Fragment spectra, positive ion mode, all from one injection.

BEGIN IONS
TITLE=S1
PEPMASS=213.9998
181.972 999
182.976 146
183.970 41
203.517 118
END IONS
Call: Likely inorganic or metal-containing ion. A better scan would help confirm this. Retention 4.5 min.

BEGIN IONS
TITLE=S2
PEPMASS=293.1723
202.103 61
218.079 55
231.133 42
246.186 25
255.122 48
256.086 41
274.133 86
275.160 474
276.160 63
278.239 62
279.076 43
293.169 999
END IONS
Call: Formula: undetermined. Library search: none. Retention 2.8 min.

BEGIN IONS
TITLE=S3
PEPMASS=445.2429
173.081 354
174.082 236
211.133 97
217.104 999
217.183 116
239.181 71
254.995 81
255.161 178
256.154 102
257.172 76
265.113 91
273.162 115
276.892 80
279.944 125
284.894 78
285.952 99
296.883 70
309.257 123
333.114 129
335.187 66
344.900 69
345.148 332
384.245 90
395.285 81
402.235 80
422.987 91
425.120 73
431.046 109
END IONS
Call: Tentative composition C22H37O9+. Another ion of the same compound would help confirm this. Some main peaks are unassigned, so the spectrum may be mixed. Retention 5.8 min.

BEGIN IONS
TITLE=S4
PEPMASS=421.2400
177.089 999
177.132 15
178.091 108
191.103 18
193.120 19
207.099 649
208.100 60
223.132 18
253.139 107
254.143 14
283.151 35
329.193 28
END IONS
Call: Likely COCOCN(COC)c1nc(N(COC)COC)nc(N(COC)COC)n1 (C16H32N6O7, [M+H]+). Likely class: Organonitrogen compounds. Retention 4.6 min.
Chance of each structure for C16H32N6O7 [M+H]+: COCOCN(COC)c1nc(N(COC)COC)nc(N(COC)COC)n1 (75%); other (25%)

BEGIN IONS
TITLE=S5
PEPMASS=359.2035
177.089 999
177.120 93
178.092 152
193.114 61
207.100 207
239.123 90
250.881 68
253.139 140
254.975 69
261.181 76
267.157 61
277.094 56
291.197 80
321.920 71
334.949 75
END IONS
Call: [M+H-H2O]+ of C14H28N6O6; best candidate, uncertain: COCN(CO)c1nc(N(COC)COC)nc(N(COC)COC)n1. Another ion of the same compound would help confirm this. Retention 4.4 min.

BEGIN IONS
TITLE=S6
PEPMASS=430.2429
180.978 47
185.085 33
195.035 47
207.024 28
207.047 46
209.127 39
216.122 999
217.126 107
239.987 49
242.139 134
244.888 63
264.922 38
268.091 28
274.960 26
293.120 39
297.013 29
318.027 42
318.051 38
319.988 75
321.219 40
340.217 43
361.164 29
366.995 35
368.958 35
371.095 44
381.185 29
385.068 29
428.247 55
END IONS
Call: [M+H]+ of C21H35NO8; best candidate, uncertain: COC(=O)CCC(=O)OCCN1C(C)(C)CC(OC(=O)CCC(=O)OC)CC1(C)C. Likely class: Carboxylic acids and derivatives. A better scan would help confirm this. Retention 3.4 min.
Chance of each structure for C21H35NO8 [M+H]+: COC(=O)CCC(=O)OCCN1C(C)(C)CC(OC(=O)CCC(=O)OC)CC1(C)C (63%); other (37%)

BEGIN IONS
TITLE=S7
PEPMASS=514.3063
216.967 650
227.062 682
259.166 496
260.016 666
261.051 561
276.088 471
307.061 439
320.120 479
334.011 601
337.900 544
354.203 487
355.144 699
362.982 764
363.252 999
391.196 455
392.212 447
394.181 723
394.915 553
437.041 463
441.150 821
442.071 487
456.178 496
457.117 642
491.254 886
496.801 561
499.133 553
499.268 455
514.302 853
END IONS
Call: Tentative composition C32H40N3O3+. A better scan would help confirm this. Some main peaks are unassigned, so the spectrum may be mixed. Retention 3.9 min.

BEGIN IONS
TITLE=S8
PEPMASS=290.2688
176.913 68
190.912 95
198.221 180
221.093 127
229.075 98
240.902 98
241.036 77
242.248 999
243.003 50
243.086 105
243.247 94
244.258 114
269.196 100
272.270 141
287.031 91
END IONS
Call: Peaks explained: 242.248 C15H32NO+, 198.221 C13H28N+. Tentative composition C16H36NO3+. Retention 5.4 min.

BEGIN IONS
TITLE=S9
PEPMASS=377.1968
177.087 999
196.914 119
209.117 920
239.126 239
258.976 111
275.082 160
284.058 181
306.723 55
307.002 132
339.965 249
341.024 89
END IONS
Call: Tentative composition C21H29O6+. A better scan would help confirm this. Some main peaks are unassigned, so the spectrum may be mixed. Retention 4.3 min.

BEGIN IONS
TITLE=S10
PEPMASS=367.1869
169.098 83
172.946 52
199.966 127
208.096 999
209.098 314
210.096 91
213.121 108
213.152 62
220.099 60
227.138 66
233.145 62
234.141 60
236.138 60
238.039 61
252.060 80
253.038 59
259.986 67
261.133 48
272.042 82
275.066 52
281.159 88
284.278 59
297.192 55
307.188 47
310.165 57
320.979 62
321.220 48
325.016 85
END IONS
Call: Tentative composition C18H27N2O6+. A better scan would help confirm this. Retention 3.1 min.

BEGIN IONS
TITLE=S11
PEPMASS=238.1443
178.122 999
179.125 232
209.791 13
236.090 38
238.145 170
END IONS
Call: Neutral losses: C2H4O2 to 178.122. Tentative composition C13H20NO3+. A better scan would help confirm this. Retention 4.9 min.

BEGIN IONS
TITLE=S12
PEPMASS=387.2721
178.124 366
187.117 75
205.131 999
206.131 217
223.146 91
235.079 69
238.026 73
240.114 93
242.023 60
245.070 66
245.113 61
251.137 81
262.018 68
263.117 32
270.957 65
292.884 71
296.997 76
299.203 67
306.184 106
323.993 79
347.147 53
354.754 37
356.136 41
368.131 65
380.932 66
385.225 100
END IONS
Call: Ion formula C20H36N4NaO2+; adduct and structure open. A better scan would help confirm this. Retention 3.6 min.

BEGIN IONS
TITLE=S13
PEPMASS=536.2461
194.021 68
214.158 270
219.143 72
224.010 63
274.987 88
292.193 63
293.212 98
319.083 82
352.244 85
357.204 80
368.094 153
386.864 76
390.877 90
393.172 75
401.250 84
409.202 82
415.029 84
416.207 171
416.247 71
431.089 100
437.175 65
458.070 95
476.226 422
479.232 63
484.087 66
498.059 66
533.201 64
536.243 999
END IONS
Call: Neutral losses: C2H4O2 to 476.226. Tentative composition C25H39NNaO10+. Retention 5.7 min.

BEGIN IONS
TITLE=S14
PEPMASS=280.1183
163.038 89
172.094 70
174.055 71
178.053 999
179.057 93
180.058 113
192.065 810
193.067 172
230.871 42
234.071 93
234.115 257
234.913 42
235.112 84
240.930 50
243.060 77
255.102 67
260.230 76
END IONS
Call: Ion formula C14H18NO5+; adduct and structure open. A better scan would help confirm this. Retention 3.7 min.

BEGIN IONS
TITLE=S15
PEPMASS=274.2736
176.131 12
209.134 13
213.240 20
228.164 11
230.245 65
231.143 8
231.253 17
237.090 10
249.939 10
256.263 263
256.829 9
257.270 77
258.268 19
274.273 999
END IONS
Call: Neutral losses: H2O to 256.263. Ion formula C16H36NO2+; adduct and structure open. A better scan would help confirm this. Retention 5.3 min.

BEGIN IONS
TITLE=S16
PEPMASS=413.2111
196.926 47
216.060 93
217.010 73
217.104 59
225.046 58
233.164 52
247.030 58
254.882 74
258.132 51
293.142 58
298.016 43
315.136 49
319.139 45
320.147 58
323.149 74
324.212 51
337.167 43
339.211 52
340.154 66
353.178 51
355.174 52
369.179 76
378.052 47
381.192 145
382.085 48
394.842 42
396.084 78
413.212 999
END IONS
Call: Neutral losses: C2H2O3 to 339.211. Ion formula C15H30N6NaO6+; adduct and structure open. Another ion of the same compound would help confirm this. Retention 4.4 min.

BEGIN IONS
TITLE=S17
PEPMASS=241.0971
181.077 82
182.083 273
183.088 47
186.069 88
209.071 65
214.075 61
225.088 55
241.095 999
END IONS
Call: Neutral losses: CH4O to 209.071. Tentative composition C14H13N2O2+. Likely class: Indoles and derivatives. Retention 2.9 min.

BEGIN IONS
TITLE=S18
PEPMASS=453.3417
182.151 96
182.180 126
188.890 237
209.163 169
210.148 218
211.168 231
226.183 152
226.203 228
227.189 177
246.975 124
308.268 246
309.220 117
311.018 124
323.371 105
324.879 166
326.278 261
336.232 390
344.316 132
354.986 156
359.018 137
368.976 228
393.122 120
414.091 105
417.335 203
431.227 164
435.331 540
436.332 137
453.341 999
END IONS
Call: Neutral losses: H2O to 435.331. Ion formula C24H45N4O4+; adduct and structure open. A better scan would help confirm this. Retention 3.3 min.

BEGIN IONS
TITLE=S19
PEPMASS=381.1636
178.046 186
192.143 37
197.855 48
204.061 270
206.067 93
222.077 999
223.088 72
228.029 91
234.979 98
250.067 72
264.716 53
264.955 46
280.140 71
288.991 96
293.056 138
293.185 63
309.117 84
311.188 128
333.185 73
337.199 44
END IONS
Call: Tentative composition C18H25N2O7+. A better scan would help confirm this. Retention 3.3 min.

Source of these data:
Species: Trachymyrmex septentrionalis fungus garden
MS platform: maXis
Study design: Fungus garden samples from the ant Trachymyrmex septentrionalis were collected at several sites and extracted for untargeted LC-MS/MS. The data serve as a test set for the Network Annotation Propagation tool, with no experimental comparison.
Material: fungus garden
Extract: dichloromethane/methanol
Method: C18 reversed phase, ESI, maXis Q-TOF
Project: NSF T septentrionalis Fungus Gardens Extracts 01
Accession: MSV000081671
